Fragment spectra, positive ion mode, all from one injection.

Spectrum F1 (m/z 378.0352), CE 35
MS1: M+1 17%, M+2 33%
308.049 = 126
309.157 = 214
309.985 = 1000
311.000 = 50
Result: Likely inorganic or metal-containing ion. This scan alone may not settle the call. Confidence 0.78. Eluted at 33.6 min.

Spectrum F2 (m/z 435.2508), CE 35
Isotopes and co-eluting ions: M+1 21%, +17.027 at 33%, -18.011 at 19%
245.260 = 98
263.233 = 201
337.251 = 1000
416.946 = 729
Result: Likely the lipid LPA 18:2 (C21H39O7P, [M+H]+). This scan alone may not settle the call. Confidence 0.71. Eluted at 33.6 min.
Peak assignments: 337.251: C17H38O4P+ (C4H2O3 lost)

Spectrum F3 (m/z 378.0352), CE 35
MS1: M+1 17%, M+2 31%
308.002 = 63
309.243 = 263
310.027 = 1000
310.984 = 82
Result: Likely inorganic or metal-containing ion. This scan alone may not settle the call. Confidence 0.78. Eluted at 33.6 min.

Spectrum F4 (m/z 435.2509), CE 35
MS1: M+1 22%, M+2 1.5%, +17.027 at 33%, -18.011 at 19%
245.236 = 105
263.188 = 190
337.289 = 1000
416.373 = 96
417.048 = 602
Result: Best ion formula, uncertain: C21H40O7P+. This scan alone may not settle the call. Some main peaks are unassigned, so the spectrum may be mixed. Eluted at 33.6 min.

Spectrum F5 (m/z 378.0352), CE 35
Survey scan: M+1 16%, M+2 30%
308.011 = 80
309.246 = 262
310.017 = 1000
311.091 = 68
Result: Likely inorganic or metal-containing ion. This scan alone may not settle the call. Confidence 0.78. Eluted at 33.6 min.

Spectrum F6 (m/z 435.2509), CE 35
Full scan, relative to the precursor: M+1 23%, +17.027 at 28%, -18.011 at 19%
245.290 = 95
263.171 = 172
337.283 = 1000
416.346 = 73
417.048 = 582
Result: Best ion formula, uncertain: C21H40O7P+. This scan alone may not settle the call. Some main peaks are unassigned, so the spectrum may be mixed. Eluted at 33.6 min.

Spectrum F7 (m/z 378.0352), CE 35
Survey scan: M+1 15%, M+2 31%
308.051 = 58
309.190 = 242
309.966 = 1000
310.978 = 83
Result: Likely inorganic or metal-containing ion. This scan alone may not settle the call. Confidence 0.78. Eluted at 33.7 min.

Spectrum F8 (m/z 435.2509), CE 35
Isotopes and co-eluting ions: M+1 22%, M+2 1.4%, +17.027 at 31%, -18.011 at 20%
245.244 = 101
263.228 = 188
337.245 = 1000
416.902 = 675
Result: Best ion formula, uncertain: C21H40O7P+. This scan alone may not settle the call. Some main peaks are unassigned, so the spectrum may be mixed. Eluted at 33.7 min.

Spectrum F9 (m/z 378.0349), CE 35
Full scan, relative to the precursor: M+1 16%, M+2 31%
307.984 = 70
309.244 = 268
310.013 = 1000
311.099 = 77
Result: Likely inorganic or metal-containing ion. This scan alone may not settle the call. Confidence 0.78. Eluted at 33.7 min.

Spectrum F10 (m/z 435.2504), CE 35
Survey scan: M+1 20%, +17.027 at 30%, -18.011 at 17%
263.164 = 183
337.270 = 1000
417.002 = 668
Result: Best ion formula, uncertain: C21H40O7P+. This scan alone may not settle the call. Some main peaks are unassigned, so the spectrum may be mixed. Eluted at 33.7 min.

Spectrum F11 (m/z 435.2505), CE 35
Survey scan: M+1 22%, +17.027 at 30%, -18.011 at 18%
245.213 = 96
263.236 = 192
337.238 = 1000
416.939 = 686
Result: Tentatively the lipid LPA 18:2 (C21H39O7P, [M+H]+). This scan alone may not settle the call. Confidence 0.69. Eluted at 33.7 min.
Peak assignments: 245.213: C14H29O3+ | 263.236: C18H31O+ | 337.238: C20H33O4+ (CH7O3P lost)

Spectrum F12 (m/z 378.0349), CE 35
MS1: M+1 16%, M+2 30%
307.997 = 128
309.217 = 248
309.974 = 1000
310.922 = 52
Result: Likely inorganic or metal-containing ion. This scan alone may not settle the call. Confidence 0.78. Eluted at 33.7 min.

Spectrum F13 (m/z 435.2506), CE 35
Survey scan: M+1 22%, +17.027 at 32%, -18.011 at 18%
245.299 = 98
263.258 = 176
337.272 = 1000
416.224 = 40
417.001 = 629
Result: Tentatively the lipid LPA 18:2 (C21H39O7P, [M+H]+). This scan alone may not settle the call. Confidence 0.67. Eluted at 33.8 min.
Peak assignments: 337.272: C21H37O3+ (H3PO4 lost)

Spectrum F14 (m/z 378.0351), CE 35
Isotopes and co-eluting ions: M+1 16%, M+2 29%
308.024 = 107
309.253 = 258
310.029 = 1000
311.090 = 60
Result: Likely inorganic or metal-containing ion. This scan alone may not settle the call. Confidence 0.78. Eluted at 33.8 min.

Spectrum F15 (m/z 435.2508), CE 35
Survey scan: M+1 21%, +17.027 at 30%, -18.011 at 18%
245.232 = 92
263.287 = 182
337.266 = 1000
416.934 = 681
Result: Best ion formula, uncertain: C21H40O7P+. This scan alone may not settle the call. Some main peaks are unassigned, so the spectrum may be mixed. Eluted at 33.8 min.

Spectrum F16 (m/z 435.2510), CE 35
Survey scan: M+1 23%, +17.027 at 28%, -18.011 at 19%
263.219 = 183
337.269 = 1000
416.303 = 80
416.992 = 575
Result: Best ion formula, uncertain: C21H40O7P+. This scan alone may not settle the call. Some main peaks are unassigned, so the spectrum may be mixed. Eluted at 33.8 min.

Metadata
Listed for the study as a whole: Jatropha curcas, blank sample
Acquired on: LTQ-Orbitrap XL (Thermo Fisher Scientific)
Run details: organism: Jatropha curcas; tissue: fruit; isolate: KDRI2022_SE15_JC0004; dev stage: stage 4
Study: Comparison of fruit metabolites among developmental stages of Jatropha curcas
